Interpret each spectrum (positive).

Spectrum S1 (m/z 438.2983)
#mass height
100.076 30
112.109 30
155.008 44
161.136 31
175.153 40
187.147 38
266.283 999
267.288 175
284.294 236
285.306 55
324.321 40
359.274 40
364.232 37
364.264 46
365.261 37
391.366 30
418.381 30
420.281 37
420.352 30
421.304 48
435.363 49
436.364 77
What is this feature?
A weak lead: LPE O-16:1, C21H44NO6P, [M+H]+. A better scan would help confirm this. Confidence 0.56. RT 361 s.
Fragment ions: 364.264 C18H39NO4P+ (loss of C3H6O2); 284.294 C18H38NO+; 266.283 C18H36N+

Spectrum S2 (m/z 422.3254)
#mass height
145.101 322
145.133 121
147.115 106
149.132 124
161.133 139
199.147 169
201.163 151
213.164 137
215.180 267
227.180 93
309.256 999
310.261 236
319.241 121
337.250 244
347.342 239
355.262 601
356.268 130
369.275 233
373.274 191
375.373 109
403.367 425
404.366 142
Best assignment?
Likely methyl (3alpha)-3-hydroxy-12-oxocholan-24-oate, COC(=O)CCC(C)C1CCC2C3CCC4CC(O)CCC4(C)C3CC(=O)C12C or a close isomer (C25H40O4, [M+NH4]+). Likely class: Steroids and steroid derivatives. Confidence 0.84. RT 372 s.
Structure candidates for C25H40O4 [M+NH4]+, most likely first: methyl (3alpha)-3-hydroxy-12-oxocholan-24-oate, COC(=O)CCC(C)C1CCC2C3CCC4CC(O)CCC4(C)C3CC(=O)C12C, p=26%; COC1CCC2(C)C(CCC3C2CC(=O)C2(C)C(C(C)CCC(=O)O)CCC32)C1, p=16%; COC(=O)CCC(C)C1CCC2C3CCC4CCCCC4(C)C3C(O)C(=O)C12C, p=4%; something else, p=54%
Fragment ions: 373.274 C24H37O3+ (loss of CH7NO); 369.275 C25H37O2+ (loss of 2 H2O + NH3); 355.262 C24H35O2+ (loss of CH9NO2); 337.250 C24H33O+ (loss of CH11NO3); 319.241 C24H31+; 309.256 C23H33+; 227.180 C17H23+; 215.180 C16H23+; 213.164 C16H21+; 201.163 C15H21+; 199.147 C15H19+; 161.133 C12H17+; 149.132 C11H17+; 147.115 C11H15+; 145.101 C11H13+

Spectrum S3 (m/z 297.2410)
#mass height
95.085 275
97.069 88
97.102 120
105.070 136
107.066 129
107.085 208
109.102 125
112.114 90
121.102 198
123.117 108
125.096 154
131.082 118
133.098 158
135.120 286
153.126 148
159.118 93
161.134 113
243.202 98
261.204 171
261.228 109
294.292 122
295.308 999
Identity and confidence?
Best ion formula, uncertain: C18H33O3+. RT 368 s.

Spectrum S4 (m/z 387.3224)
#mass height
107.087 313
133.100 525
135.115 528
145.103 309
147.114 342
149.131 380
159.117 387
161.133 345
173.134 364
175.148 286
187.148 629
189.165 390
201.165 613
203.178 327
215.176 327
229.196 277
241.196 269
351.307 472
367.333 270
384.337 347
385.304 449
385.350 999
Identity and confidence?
Best ion formula, uncertain: C26H43O2+. Confidence 0.56. RT 398 s.
Structure candidates for C26H42O2 [M+H]+, most likely first: CC(=O)CCCC(C)C1CCC2C3CC=C4CC(O)CCC4(C)C3CCC12C, p=16%; CCC(=O)CCC(C)C1CCC2C3CC=C4CC(O)CCC4(C)C3CCC12C, p=9%; CC(=O)CCC(C)C1CCC2C3CC=C4CC(C)(O)CCC4(C)C3CCC12C, p=5%; something else, p=70%
Fragment ions: 351.307 C26H39+ (loss of 2 H2O); 241.196 C18H25+; 229.196 C17H25+; 203.178 C15H23+; 201.165 C15H21+; 189.165 C14H21+; 187.148 C14H19+; 175.148 C13H19+; 161.133 C12H17+; 159.117 C12H15+; 149.131 C11H17+; 135.115 C10H15+; 133.100 C10H13+; 107.087 C8H11+

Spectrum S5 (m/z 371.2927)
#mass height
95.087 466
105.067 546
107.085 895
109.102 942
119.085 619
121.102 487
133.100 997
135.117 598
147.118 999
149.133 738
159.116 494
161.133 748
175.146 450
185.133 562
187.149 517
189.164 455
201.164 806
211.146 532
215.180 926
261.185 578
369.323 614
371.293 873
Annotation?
The ion is C25H39O2+. Likely class: Steroids and steroid derivatives. Confidence 1.00. RT 389 s.
Fragment ions: 371.293 C25H39O2+ (precursor); 261.185 C17H25O2+; 215.180 C16H23+; 211.146 C16H19+; 201.164 C15H21+; 189.164 C14H21+; 187.149 C14H19+; 185.133 C14H17+; 175.146 C13H19+; 161.133 C12H17+; 159.116 C12H15+; 149.133 C11H17+; 135.117 C10H15+; 133.100 C10H13+; 121.102 C9H13+; 119.085 C9H11+; 109.102 C8H13+; 107.085 C8H11+; 95.087 C7H11+

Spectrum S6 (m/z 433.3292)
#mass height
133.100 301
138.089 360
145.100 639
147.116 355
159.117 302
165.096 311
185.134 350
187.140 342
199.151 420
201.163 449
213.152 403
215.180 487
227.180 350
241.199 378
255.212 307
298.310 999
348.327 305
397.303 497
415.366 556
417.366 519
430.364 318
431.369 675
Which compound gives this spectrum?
The ion is C27H45O4+. RT 371 s.

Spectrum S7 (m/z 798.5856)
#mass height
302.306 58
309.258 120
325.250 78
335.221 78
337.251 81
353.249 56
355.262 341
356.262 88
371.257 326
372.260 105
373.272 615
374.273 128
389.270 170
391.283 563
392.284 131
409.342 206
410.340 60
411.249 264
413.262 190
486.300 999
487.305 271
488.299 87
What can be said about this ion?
Best ion formula, uncertain: C48H80NO8+. Another ion of the same compound would help confirm this. Confidence 0.57. RT 332 s.
Fragment ions: 488.299 C28H42NO6+; 411.249 C26H35O4+; 410.340 C28H44NO+; 409.342 C29H45O+; 391.283 C24H39O4+; 389.270 C24H37O4+; 373.272 C24H37O3+; 371.257 C24H35O3+; 355.262 C24H35O2+; 353.249 C24H33O2+; 337.251 C24H33O+; 335.221 C20H31O4+; 325.250 C23H33O+; 309.258 C23H33+; 302.306 C18H40NO2+

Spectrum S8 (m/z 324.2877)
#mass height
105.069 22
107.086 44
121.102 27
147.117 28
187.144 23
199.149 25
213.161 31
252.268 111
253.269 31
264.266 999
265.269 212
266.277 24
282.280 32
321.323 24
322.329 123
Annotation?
Probably Cer 20:1;O2, C20H39NO3, as [M+H-H2O]+. Confidence 0.71. RT 385 s.
Fragment ions: 264.266 C18H34N+ (loss of C2H4O2); 252.268 C17H34N+ (loss of C3H4O2); 107.086 C8H11+

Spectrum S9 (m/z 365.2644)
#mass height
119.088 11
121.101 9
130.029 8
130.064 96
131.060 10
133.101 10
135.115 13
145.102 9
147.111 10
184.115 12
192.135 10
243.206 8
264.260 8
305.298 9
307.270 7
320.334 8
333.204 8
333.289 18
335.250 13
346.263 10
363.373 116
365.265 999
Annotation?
Small ions: 147.111 C6H15N2O2+, 145.102 C11H13+, 133.101 C10H13+, 121.101 C9H13+. RT 414 s.

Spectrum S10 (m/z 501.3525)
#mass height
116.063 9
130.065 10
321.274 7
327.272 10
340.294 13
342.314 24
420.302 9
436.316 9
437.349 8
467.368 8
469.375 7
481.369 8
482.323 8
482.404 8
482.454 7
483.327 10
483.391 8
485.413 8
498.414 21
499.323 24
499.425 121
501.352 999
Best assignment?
Small ions: 130.065 C9H8N+. RT 406 s.

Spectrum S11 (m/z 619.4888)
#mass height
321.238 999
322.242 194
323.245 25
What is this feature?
Best ion formula, uncertain: C36H68NaO6+. Confidence 0.82. RT 403 s.
Fragment ions: 321.238 C18H34NaO3+

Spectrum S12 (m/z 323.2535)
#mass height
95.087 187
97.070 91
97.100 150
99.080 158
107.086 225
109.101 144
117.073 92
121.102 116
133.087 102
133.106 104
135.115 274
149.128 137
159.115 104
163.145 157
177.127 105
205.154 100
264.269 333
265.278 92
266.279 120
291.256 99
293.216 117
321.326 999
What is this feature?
Small ions: 121.102 C9H13+, 107.086 C8H11+, 97.100 C7H13+, 95.087 C7H11+. RT 393 s.

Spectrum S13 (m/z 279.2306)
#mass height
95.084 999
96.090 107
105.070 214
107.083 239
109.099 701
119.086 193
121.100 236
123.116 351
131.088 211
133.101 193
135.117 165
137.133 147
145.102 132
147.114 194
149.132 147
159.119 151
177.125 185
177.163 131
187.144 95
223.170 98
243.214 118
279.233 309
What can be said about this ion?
A weak lead: FA 18:3, C18H30O2, [M+H]+. Confidence 0.52. RT 417 s.
Fragment ions: 279.233 C18H31O2+ (precursor); 223.170 C14H23O2+ (loss of C4H8); 177.163 C13H21+; 149.132 C11H17+; 145.102 C11H13+; 137.133 C10H17+; 135.117 C10H15+; 133.101 C10H13+; 123.116 C9H15+; 121.100 C9H13+; 119.086 C9H11+; 105.070 C8H9+; 95.084 C7H11+

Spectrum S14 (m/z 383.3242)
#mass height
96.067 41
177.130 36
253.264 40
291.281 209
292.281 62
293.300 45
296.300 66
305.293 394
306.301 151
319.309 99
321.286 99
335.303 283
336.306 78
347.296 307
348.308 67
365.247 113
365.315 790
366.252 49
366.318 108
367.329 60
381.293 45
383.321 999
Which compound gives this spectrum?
Losses from the precursor: H2O to 365.315, CH2O2 + H2O to 319.309. RT 320 s.

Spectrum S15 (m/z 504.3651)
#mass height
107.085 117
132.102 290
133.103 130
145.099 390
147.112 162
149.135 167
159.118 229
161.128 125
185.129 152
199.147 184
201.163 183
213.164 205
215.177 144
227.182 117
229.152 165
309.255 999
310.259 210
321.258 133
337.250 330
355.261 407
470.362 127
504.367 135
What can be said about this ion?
The ion is C30H50NO5+. Likely class: Steroids and steroid derivatives. A better scan would help confirm this. Confidence 0.95. RT 334 s.
Fragment ions: 504.367 C30H50NO5+ (precursor); 355.261 C24H35O2+; 309.255 C23H33+; 213.164 C16H21+; 201.163 C15H21+; 199.147 C15H19+; 159.118 C12H15+; 132.102 C6H14NO2+; 107.085 C8H11+

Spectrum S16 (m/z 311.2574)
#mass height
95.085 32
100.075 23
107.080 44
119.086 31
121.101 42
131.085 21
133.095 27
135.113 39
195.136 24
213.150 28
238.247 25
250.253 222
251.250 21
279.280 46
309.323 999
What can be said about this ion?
Best ion formula, uncertain: C19H35O3+. A better scan would help confirm this. Some main peaks are unassigned, so the spectrum may be mixed. RT 366 s.

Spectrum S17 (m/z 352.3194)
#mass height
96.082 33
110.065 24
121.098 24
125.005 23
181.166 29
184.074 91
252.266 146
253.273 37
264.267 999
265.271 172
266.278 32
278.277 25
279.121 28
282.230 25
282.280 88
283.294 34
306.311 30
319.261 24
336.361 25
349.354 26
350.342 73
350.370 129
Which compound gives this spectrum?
Best ion formula, uncertain: C22H42NO2+. Another ion of the same compound would help confirm this. Confidence 0.80. RT 410 s.
Fragment ions: 282.280 C18H36NO+ (loss of C4H6O); 264.267 C18H34N+ (loss of C4H8O2); 252.266 C17H34N+

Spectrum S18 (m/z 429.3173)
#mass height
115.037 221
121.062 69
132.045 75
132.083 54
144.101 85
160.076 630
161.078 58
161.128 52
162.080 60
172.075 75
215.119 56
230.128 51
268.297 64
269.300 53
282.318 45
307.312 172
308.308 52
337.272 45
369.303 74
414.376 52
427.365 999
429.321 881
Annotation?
Best ion formula, uncertain: C27H42NO3+. The selected precursor is its M+1 isotope peak. RT 386 s.

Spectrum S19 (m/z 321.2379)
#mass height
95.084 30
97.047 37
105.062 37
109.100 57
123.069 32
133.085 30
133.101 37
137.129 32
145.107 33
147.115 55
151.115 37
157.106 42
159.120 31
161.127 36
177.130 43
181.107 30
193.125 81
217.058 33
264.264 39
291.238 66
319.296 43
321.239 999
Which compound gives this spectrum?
Best ion formula, uncertain: C20H33O3+. A better scan would help confirm this. RT 402 s.

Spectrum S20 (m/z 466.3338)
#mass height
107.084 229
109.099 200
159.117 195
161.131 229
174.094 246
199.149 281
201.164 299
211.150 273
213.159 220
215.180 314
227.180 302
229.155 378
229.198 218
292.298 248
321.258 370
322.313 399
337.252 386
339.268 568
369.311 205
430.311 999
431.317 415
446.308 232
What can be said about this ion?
Tentatively CSCCNC(=O)CCC(C)C1CCC2C3CCC4CC(O)CCC4(C)C3CC(O)C12C (C27H47NO3S, [M+H]+). Likely class: Steroids and steroid derivatives. Confidence 0.51. RT 351 s.
Structure candidates for C27H47NO3S [M+H]+, most likely first: CSCCNC(=O)CCC(C)C1CCC2C3CCC4CC(O)CCC4(C)C3CC(O)C12C, p=51%; CSCCNC(=O)CCC(C)C1CCC2C3C(O)CC4CC(O)CCC4(C)C3CCC12C, p=6%; something else, p=43%
Fragment ions: 430.311 C27H44NOS+ (loss of 2 H2O); 339.268 C24H35O+; 337.252 C24H33O+; 292.298 C20H38N+; 229.198 C14H29S+; 227.180 C17H23+; 211.150 C13H23S+; 201.164 C15H21+; 199.149 C15H19+; 174.094 C8H16NOS+; 161.131 C12H17+; 159.117 C12H15+; 107.084 C8H11+

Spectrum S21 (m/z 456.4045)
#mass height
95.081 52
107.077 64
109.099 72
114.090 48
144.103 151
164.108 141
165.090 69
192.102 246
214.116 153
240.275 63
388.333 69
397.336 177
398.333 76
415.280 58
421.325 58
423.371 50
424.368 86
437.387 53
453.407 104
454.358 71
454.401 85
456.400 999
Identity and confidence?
Best ion formula, uncertain: C27H54NO4+. RT 412 s.

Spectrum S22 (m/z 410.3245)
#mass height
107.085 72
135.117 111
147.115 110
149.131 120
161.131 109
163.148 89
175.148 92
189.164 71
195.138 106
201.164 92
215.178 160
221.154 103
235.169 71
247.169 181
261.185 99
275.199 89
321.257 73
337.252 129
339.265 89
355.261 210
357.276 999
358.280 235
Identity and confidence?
Likely ChenoDeoxyCholic acid, CC(CCC(=O)O)C1CCC2C3C(O)CC4CC(O)CCC4(C)C3CCC12C or a close isomer (C24H40O4, [M+NH4]+). Likely class: Steroids and steroid derivatives. Confidence 0.81. RT 349 s.
Structure candidates for C24H40O4 [M+NH4]+, most likely first: Deoxycholic acid, CC(CCC(=O)O)C1CCC2C3CCC4CC(O)CCC4(C)C3CC(O)C12C, p=30%; ChenoDeoxyCholic acid, CC(CCC(=O)O)C1CCC2C3C(O)CC4CC(O)CCC4(C)C3CCC12C, p=9%; Hyodeoxycholic acid, CC(CCC(=O)O)C1CCC2C3CC(O)C4CC(O)CCC4(C)C3CCC12C, p=9%; CC(CCC(=O)O)C1CCC2C3CCC4CC(O)CCC4(C)C3C(O)CC12C, p=5%; something else, p=47%
Fragment ions: 357.276 C24H37O2+ (loss of 2 H2O + NH3); 339.265 C24H35O+ (loss of H9NO3); 321.257 C24H33+ (loss of H11NO4); 235.169 C15H23O2+; 221.154 C14H21O2+; 215.178 C16H23+; 201.164 C15H21+; 195.138 C12H19O2+; 189.164 C14H21+; 175.148 C13H19+; 163.148 C12H19+; 161.131 C12H17+; 149.131 C11H17+; 147.115 C11H15+; 135.117 C10H15+; 107.085 C8H11+

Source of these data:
Source given for the study: animalia
Mass spectrometer: maXis
Preparation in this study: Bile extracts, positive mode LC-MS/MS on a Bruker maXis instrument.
Material: bile
Method: positive mode LC-MS/MS, maXis
Title: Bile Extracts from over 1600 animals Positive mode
Tags: Bile Acids, Animals, Bile Salts
